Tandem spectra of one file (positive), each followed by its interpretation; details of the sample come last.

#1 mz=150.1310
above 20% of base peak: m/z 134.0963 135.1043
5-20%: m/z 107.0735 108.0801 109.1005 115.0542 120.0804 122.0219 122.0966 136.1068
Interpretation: Fragments: 134.0963 C9H12N+, 122.0966 C8H12N+, 120.0804 C8H10N+, 108.0801 C7H10N+. Tentative composition C10H16N+. Retention 197 s.

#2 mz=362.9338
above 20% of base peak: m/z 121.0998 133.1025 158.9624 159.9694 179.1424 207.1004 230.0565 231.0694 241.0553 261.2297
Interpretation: Likely inorganic or metal-containing ion. A better scan would help confirm this. Retention 725 s.

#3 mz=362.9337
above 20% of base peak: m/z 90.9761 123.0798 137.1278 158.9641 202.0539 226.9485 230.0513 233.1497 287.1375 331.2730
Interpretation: Likely inorganic or metal-containing ion. A better scan would help confirm this. Retention 661 s.

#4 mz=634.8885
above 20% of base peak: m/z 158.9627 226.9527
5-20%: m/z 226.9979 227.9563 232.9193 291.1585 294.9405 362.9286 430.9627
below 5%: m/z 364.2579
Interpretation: Likely inorganic or metal-containing ion. Retention 765 s.

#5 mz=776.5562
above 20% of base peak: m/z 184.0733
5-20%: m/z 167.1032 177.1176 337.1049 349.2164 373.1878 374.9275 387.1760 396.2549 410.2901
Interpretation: Tentative composition C45H79NO7P+. Retention 472 s.

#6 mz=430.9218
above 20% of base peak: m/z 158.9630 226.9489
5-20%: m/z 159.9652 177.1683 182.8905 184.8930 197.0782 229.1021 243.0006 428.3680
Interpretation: Likely inorganic or metal-containing ion. A better scan would help confirm this. Retention 563 s.

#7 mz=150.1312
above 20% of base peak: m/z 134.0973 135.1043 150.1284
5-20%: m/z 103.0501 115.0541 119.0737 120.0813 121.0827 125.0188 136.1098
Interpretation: Tentative composition C10H16N+. Retention 163 s.

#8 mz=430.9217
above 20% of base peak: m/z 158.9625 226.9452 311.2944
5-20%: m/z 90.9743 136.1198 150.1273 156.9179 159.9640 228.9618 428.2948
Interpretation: Likely inorganic or metal-containing ion. A better scan would help confirm this. Retention 698 s.

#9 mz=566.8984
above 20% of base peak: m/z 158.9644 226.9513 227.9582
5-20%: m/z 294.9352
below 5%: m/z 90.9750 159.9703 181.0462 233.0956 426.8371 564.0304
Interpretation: Likely inorganic or metal-containing ion. Retention 766 s.

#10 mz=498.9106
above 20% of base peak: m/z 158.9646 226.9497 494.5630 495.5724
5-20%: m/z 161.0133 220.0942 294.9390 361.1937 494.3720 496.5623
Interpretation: Likely inorganic or metal-containing ion. A better scan would help confirm this. Retention 651 s.

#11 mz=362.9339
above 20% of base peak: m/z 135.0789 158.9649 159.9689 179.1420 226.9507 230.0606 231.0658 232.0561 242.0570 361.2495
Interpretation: Likely inorganic or metal-containing ion. A better scan would help confirm this. Retention 627 s.

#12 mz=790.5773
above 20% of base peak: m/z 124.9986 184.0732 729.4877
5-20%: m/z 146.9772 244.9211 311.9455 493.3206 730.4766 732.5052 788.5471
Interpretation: Tentatively the lipid PC O-38:6;O (C46H82NO8P, [M+H-H2O]+). Retention 516 s.

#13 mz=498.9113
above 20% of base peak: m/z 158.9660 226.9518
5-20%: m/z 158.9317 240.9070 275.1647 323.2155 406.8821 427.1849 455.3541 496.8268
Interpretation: Likely inorganic or metal-containing ion. A better scan would help confirm this. Retention 581 s.

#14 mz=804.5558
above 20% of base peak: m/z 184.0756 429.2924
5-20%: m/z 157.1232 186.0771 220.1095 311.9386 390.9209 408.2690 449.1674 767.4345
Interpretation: Fragments: 449.1674 C23H30O7P+, 186.0771 C8H12NO4+, 184.0756 C12H10NO+, 157.1232 C9H17O2+. Tentative composition C46H79NO8P+. Retention 499 s.

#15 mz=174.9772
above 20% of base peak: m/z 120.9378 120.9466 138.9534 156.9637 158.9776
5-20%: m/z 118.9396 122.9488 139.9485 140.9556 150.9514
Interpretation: Likely inorganic or metal-containing ion. A better scan would help confirm this. Retention 96 s.

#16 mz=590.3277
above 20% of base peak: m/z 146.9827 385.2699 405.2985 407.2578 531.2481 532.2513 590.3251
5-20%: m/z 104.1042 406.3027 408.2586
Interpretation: Mass differences fit C3H9N to 531.2481. Tentatively the lipid LPC 22:6 (C30H50NO7P, [M+Na]+). A better scan would help confirm this. Retention 361 s.

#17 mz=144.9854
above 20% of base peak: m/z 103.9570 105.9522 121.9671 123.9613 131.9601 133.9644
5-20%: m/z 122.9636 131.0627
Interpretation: Likely inorganic or metal-containing ion. Retention 744 s.

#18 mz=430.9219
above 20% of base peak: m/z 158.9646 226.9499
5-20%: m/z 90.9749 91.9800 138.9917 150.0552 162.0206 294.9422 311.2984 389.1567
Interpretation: Likely inorganic or metal-containing ion. Retention 761 s.

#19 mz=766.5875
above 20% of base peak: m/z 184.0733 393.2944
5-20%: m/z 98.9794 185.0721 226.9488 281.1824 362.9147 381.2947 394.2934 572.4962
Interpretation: Tentative composition C43H81N3O6P+. Retention 552 s.

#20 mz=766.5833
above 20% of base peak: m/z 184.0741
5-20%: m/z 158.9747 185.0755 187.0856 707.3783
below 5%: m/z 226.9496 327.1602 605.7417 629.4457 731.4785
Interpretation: Tentative composition C44H81NO7P+. A better scan would help confirm this. Retention 515 s.

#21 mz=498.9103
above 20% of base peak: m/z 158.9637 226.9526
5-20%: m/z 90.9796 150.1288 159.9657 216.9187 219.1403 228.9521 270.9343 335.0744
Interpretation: Likely inorganic or metal-containing ion. Retention 682 s.

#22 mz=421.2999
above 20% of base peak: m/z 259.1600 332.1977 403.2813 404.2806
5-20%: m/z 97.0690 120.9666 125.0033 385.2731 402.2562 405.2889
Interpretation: Tentative composition C25H41O5+. A better scan would help confirm this. Some main peaks are unassigned, so the spectrum may be mixed. Retention 439 s.

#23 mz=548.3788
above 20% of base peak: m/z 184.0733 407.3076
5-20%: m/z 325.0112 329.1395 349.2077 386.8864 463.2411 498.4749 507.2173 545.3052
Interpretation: Tentatively the lipid LPC 20:2 (C28H54NO7P, [M+H]+). A better scan would help confirm this. Retention 389 s.

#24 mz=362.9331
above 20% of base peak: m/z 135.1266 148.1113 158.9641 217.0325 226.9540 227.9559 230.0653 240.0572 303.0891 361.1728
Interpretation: Likely inorganic or metal-containing ion. A better scan would help confirm this. Retention 759 s.

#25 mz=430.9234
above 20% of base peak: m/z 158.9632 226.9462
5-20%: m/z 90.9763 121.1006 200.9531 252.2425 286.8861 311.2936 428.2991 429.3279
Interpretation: Likely inorganic or metal-containing ion. A better scan would help confirm this. Retention 629 s.

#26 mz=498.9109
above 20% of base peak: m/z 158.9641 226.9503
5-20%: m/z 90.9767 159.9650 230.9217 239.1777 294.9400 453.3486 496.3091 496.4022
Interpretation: Likely inorganic or metal-containing ion. Retention 748 s.

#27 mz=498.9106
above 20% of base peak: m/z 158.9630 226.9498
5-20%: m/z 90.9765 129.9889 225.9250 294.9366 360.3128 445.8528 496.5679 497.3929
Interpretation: Likely inorganic or metal-containing ion. A better scan would help confirm this. Retention 619 s.

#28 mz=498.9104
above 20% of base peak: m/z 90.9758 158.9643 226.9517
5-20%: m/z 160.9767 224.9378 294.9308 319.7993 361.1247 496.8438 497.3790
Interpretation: Likely inorganic or metal-containing ion. A better scan would help confirm this. Retention 715 s.

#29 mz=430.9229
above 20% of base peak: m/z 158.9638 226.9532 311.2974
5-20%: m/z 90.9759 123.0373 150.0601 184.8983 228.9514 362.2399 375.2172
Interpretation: Likely inorganic or metal-containing ion. A better scan would help confirm this. Retention 662 s.

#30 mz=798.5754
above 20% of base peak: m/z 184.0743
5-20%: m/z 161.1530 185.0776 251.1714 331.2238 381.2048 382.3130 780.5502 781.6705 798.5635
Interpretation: Tentative composition C44H81NO9P+. A better scan would help confirm this. Retention 509 s.

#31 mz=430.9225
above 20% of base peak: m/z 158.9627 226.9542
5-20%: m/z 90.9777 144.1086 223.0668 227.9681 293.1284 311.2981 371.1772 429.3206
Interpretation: Likely inorganic or metal-containing ion. A better scan would help confirm this. Retention 599 s.

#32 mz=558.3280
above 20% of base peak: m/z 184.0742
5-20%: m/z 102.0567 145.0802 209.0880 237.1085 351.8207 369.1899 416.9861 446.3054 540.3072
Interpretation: Tentative composition C27H49N3O7P+. Retention 306 s.
Structure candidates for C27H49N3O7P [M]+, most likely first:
- CCCCCCCCCCCCCCCC(=O)Nc1cc([N+](=O)[O-])ccc1OP(=O)(O)OCC[N+](C)(C)C: 0.38
- not listed: 0.62

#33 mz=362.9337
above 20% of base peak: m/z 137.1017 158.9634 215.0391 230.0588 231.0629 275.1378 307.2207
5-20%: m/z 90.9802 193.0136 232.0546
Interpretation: Likely inorganic or metal-containing ion. A better scan would help confirm this. Retention 695 s.

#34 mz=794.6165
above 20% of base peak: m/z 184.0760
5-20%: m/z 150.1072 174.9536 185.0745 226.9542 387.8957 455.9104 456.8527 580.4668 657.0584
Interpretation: Tentatively the lipid PC O-38:5 (C46H84NO7P, [M+H]+). A better scan would help confirm this. Retention 566 s.

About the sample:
Source: Acropora yongei
Acquired on: maXis
Run details: material: coral tissue extract; extract: 70% methanol; method: C18 UPLC, positive ESI, maXis Q-TOF
Dataset: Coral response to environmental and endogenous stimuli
